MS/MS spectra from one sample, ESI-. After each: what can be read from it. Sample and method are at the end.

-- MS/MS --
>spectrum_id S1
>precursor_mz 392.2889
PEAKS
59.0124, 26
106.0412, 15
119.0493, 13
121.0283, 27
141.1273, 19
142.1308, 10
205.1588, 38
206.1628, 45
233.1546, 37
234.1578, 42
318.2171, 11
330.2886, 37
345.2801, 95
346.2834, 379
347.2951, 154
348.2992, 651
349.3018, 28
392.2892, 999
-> Losses from the precursor: CO2 to 348.2992, CH2O2 to 346.2834. Collision energy 27.5.

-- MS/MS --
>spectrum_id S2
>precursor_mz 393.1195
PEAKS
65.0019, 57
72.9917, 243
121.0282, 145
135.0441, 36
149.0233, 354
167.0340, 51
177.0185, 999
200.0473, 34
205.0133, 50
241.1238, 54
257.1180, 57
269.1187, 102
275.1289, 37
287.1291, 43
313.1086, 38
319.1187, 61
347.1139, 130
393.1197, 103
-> Best ion formula, uncertain: C19H21O9-. Collision energy 27.5.

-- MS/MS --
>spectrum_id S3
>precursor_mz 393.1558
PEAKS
59.0124, 116
72.9917, 556
83.0487, 31
111.0438, 254
123.0440, 27
135.0801, 30
150.0312, 26
163.0754, 49
195.1023, 16
207.0658, 379 = C11H11O4-
207.1017, 148
273.1501, 22
275.1293, 80 = C16H19O4-
275.1648, 15
301.1445, 25
319.1552, 999 = C18H23O5- loss of C2H2O3
320.1586, 51
393.1557, 336 = C20H25O8- (precursor)
-> Best ion formula, uncertain: C20H25O8-. (p = 0.57). Collision energy 27.5.

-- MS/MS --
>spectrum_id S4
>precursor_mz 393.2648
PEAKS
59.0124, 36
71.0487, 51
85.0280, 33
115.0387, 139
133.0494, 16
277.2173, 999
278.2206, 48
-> Candidate ion formulas, none certain: C23H37O5- 0.69. Collision energy 27.5.

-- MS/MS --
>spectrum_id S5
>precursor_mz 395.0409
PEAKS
149.0235, 39
171.0442, 396
177.0184, 87
178.0219, 69
191.0858, 45
215.0346, 85 = C12H7O4-
223.0761, 114
234.0685, 37
235.0760, 74
251.0714, 53
262.0638, 39
263.0710, 39
279.0664, 219 = C17H11O4-
288.0427, 51
289.0510, 46
323.0562, 569 = C18H11O6- loss of C2O3
351.0512, 999 = C19H11O7- loss of CO2
352.0546, 54
-> C20H11O9-; most likely C20H12O9 as [M-H]-. No structure assigned. (p = 0.73). Collision energy 27.5.

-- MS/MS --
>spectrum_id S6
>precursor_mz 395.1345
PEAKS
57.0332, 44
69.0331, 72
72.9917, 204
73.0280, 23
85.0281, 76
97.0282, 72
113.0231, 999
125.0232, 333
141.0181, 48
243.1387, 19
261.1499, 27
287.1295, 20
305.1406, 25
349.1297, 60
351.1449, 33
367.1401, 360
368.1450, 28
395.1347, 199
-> Best ion formula, uncertain: C19H23O9-. Collision energy 27.5.

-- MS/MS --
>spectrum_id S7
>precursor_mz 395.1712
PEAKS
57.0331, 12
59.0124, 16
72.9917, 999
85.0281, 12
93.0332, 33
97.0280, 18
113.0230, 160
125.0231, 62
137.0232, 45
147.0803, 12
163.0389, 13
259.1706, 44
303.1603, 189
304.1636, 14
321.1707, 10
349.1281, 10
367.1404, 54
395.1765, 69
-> The ion is C20H27O8-. Collision energy 27.5.

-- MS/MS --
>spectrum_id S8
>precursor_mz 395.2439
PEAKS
59.0124, 228
277.2173, 999 = C18H29O2-
278.2204, 79
395.2438, 25 = C22H35O6- (precursor)
-> Best ion formula, uncertain: C22H35O6-. (p = 0.78). Collision energy 27.5.

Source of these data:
Organism listed for the study: Ginkgo biloba
Mass spectrometer: Q Exactive
Data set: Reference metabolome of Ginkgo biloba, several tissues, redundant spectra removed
